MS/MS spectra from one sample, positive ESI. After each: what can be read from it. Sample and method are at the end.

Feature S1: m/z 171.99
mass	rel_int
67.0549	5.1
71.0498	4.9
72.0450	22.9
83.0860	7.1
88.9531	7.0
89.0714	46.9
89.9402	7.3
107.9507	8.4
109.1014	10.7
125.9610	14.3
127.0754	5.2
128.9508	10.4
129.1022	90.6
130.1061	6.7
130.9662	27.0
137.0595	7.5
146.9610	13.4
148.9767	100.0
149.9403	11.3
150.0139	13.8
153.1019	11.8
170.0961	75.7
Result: Likely iron adduct ion: FeC2H9N2O2Na+. Confidence 0.89. Elutes at 467 s.

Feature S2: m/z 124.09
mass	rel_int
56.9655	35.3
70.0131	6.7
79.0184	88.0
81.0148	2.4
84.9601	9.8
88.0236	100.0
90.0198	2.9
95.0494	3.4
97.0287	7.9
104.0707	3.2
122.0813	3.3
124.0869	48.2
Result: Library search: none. Formula: undetermined. Elutes at 464 s.

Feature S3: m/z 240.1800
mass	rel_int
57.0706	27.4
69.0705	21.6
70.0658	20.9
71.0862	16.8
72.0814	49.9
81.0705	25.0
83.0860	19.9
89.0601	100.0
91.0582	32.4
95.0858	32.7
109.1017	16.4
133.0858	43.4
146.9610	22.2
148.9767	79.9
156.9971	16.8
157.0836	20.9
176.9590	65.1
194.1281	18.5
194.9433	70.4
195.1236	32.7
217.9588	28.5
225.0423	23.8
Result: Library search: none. Formula: undetermined. By mass alone: 109.1017 C8H13+, 95.0858 C7H11+, 83.0860 C6H11+, 81.0705 C6H9+, 72.0814 C4H10N+, 71.0862 C5H11+, 70.0658 C4H8N+, 69.0705 C5H9+, 57.0706 C4H9+. Elutes at 466 s.

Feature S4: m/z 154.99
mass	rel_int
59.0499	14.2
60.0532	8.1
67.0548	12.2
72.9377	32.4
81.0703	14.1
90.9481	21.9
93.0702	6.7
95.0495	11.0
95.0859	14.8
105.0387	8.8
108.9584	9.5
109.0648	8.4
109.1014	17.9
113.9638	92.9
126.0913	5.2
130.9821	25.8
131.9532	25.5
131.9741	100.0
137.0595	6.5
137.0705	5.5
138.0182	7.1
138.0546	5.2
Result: Likely iron adduct ion: FeC4H7N2O+. Confidence 0.94. Elutes at 465 s.

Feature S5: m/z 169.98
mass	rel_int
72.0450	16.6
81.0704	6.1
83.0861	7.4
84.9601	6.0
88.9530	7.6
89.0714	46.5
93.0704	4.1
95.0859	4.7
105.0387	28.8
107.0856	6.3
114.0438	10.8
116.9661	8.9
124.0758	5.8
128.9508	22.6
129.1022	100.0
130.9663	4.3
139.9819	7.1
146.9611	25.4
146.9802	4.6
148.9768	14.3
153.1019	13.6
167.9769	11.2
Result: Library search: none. Formula: undetermined. Elutes at 467 s.

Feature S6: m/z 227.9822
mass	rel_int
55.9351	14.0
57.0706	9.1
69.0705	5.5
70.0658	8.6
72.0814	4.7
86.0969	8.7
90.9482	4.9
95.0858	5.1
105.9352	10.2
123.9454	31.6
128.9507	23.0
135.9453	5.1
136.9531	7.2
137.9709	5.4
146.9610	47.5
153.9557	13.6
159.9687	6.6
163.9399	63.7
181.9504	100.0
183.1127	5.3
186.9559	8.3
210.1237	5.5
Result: Likely inorganic or metal-containing ion. Confidence 0.80. Elutes at 467 s.

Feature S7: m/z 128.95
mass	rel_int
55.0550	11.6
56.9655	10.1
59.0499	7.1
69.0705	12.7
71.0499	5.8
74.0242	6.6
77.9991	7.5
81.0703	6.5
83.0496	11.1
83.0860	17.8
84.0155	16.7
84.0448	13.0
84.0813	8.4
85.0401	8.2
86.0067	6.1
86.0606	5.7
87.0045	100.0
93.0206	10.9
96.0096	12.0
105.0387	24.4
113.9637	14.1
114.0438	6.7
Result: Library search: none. Formula: undetermined. Elutes at 467 s.

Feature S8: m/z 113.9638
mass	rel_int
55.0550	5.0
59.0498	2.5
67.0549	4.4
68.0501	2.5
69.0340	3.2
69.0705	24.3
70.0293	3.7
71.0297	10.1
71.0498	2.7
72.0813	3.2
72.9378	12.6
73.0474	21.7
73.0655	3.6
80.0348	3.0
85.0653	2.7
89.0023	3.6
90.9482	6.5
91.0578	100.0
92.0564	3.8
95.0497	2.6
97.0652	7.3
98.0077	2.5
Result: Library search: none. Formula: undetermined. Elutes at 466 s.

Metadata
Organism or sample type: Nostoc punctiforme
Instrument: Q Exactive
Preparation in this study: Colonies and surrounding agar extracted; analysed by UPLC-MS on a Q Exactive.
Sample metadata: medium: BG11 agar (with nitrogen); extract: colony and surrounding agar; strain: ATCC 29133 (PCC 73102); genotype: wild type
Data set: Nostoc punctiforme ATCC 29133
